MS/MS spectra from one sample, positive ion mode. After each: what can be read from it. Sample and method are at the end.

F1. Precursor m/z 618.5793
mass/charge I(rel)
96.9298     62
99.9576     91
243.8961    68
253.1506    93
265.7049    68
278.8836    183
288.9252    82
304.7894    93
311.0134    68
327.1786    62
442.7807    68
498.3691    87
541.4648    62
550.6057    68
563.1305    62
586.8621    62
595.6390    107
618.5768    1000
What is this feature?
Reads as inorganic or metal-containing ion. Retention time: 444 s.

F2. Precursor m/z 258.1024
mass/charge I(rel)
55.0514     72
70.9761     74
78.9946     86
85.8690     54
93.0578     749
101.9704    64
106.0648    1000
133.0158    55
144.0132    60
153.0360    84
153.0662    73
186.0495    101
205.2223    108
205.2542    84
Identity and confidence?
Unknown. Retention time: 530 s.

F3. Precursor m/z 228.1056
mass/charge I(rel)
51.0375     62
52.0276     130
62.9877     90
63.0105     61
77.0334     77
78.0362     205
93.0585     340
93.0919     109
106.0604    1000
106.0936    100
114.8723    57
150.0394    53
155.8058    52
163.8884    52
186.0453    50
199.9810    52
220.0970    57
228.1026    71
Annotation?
Best ion formula, uncertain: C11H18NO2S+. The call may need more than this one scan. Much of the strong signal is not assigned to this ion. Retention time: 474 s.

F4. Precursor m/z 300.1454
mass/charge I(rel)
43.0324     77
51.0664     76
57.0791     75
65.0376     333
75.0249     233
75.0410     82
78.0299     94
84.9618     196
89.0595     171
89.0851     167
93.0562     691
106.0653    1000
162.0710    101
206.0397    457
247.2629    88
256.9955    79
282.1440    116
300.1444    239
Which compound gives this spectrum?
Unassigned. Retention time: 525 s.

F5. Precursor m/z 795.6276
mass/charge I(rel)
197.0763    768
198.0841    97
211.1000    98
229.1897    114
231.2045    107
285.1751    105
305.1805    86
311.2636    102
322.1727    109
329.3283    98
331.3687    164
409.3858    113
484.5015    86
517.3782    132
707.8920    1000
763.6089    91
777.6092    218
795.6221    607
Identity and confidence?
Best ion formula, uncertain: C47H88O7P+. This ion alone may not settle the call. Much of the strong signal is not assigned to this ion. Retention time: 522 s.

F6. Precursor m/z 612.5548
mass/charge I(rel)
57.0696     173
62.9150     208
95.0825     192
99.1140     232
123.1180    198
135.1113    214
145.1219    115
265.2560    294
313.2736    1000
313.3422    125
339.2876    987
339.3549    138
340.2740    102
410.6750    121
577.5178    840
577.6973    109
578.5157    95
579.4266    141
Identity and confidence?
Unassigned. Retention time: 424 s.

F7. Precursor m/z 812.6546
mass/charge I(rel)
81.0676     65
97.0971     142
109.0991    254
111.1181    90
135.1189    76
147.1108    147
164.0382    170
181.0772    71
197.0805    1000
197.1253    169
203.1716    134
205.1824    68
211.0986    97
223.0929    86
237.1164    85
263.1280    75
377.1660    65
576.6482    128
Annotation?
Best ion formula, uncertain: C47H91NO7P+. Likely class: Glycerophospholipids. Retention time: 520 s.
Annotated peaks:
  m/z 197.0805 C10H13O4+
  m/z 263.1280 C15H19O4+

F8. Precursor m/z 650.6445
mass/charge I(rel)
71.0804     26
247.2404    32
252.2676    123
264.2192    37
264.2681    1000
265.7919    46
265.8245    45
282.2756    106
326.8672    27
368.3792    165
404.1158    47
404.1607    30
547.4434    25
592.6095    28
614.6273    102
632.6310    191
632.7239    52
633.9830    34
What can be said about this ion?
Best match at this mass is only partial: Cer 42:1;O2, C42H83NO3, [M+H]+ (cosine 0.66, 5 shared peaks). Tentative formulas, best first: C42H84NO3+ 0.24. Mass differences fit H2O to 632.6310. Retention time: 506 s.

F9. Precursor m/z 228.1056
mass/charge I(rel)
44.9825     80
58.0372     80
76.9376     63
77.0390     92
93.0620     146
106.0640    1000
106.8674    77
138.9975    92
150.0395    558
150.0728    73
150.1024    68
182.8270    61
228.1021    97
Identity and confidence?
Best ion formula, uncertain: C11H18NO2S+. The call may need more than this one scan. Retention time: 430 s.

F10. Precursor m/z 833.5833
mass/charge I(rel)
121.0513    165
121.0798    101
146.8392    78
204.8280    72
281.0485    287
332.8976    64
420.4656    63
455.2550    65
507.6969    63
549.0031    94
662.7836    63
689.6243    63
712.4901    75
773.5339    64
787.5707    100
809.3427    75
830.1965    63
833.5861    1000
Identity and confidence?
Best ion formula, uncertain: C47H87KO7P+. This ion alone may not settle the call. Retention time: 520 s.

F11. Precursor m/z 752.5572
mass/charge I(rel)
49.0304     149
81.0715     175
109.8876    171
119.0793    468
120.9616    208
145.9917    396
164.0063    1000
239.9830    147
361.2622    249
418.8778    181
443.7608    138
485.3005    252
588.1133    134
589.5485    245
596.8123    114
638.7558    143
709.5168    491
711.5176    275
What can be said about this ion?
Best ion formula, uncertain: C41H80NNaO7P+. This ion alone may not settle the call. Retention time: 408 s.

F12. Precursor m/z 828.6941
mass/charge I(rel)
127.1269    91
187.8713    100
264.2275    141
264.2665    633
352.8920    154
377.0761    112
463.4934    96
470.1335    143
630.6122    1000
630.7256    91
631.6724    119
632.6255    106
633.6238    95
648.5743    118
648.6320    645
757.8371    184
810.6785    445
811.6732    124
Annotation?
Ion formula C48H94NO9+; adduct and structure open. Retention time: 458 s.

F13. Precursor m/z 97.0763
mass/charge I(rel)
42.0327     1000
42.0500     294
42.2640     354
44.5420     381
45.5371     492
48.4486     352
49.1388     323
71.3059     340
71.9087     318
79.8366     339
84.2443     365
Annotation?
Likely formula C5H8N2 ([M+H]+, ion C5H9N2+). Much of the strong signal is not assigned to this ion. Retention time: 464 s.

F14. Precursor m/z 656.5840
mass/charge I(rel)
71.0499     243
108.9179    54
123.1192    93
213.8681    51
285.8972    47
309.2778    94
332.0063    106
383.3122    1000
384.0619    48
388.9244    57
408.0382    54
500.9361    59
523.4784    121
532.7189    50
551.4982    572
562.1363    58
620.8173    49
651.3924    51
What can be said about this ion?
Ion formula C39H78NO6+; adduct and structure open. Retention time: 483 s.

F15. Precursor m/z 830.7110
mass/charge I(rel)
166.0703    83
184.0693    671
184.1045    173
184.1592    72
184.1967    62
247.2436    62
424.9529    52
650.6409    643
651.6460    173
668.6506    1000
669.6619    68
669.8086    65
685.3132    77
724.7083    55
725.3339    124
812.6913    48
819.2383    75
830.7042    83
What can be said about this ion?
Best ion formula, uncertain: C48H96NO9+. Retention time: 470 s.

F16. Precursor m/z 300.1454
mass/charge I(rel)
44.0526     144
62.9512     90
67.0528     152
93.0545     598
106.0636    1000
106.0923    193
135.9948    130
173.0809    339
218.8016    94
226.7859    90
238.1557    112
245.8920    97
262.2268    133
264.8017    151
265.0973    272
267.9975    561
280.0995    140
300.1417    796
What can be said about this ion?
Unassigned. Retention time: 453 s.

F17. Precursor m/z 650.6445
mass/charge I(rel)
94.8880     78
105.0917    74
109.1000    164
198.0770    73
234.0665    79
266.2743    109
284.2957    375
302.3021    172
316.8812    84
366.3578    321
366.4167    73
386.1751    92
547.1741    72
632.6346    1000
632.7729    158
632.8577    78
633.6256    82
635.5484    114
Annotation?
Best ion formula, uncertain: C42H84NO3+. Likely class: Sphingolipids. Retention time: 480 s.
Annotated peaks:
  m/z 105.0917 C5H13O2+
  m/z 284.2957 C18H38NO+
  m/z 632.6346 C42H82NO2+ loss of H2O

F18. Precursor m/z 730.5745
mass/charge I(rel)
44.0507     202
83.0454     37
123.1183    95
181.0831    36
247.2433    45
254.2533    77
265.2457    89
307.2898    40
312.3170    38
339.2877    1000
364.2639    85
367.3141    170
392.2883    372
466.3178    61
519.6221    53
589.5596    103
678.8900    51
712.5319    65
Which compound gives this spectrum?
Best ion formula, uncertain: C41H81NO7P+. Retention time: 407 s.

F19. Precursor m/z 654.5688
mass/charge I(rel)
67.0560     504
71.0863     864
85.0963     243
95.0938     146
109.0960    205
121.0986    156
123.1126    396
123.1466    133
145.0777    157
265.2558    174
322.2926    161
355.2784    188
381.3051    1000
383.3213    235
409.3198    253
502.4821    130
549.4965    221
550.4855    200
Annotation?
Best ion formula, uncertain: C39H76NO6+. Retention time: 447 s.

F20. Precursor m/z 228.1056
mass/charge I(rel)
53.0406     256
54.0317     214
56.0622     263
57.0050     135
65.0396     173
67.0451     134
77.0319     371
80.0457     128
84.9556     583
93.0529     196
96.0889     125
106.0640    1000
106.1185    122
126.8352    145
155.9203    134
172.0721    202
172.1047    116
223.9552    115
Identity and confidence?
Best ion formula, uncertain: C11H18NO2S+. The call may need more than this one scan. Much of the strong signal is not assigned to this ion. Retention time: 508 s.

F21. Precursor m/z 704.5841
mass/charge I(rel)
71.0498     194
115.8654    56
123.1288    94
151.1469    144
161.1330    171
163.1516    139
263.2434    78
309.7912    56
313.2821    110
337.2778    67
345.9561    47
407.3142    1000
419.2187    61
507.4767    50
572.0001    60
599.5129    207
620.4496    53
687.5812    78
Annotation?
Best ion formula, uncertain: C43H78NO6+. Retention time: 426 s.

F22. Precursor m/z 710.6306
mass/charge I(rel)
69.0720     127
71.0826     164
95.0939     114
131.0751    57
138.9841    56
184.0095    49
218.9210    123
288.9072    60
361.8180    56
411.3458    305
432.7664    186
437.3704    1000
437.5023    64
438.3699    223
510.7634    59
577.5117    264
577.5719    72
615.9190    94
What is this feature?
Ion formula C43H84NO6+; adduct and structure open. Retention time: 516 s.

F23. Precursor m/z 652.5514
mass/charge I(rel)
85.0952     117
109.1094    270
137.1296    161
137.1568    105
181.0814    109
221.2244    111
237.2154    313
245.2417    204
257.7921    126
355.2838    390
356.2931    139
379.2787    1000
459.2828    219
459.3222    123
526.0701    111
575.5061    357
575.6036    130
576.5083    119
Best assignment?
Best ion formula, uncertain: C39H74NO6+. Much of the strong signal is not assigned to this ion. Retention time: 419 s.

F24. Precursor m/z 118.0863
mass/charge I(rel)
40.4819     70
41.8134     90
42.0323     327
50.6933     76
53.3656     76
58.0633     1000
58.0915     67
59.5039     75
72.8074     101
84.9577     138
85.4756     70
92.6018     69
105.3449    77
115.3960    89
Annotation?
Best ion formula, uncertain: C5H12NO2+. Much of the strong signal is not assigned to this ion. Retention time: 528 s.

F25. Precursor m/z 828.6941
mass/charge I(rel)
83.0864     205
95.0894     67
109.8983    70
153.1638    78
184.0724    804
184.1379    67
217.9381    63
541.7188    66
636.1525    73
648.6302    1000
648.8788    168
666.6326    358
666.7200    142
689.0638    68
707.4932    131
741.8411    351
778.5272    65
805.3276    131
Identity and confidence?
Mass differences fit C6H12O6 to 648.6302. Retention time: 432 s.

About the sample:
Preparation in this study: Lateral prostate snap-frozen, extracted with acetonitrile:isopropanol:water (3:3:2), dried, resuspended in 50% acetonitrile; Q-TOF LC-MS/MS positive mode.
Sample metadata: method: Q-TOF LC-MS/MS positive mode; run type: pooled QC
Study: Metabolomics Workbench ST000331 - GNPS - Effects of Zinc on GI tract metabolites (Part 2: Prostate)
Repository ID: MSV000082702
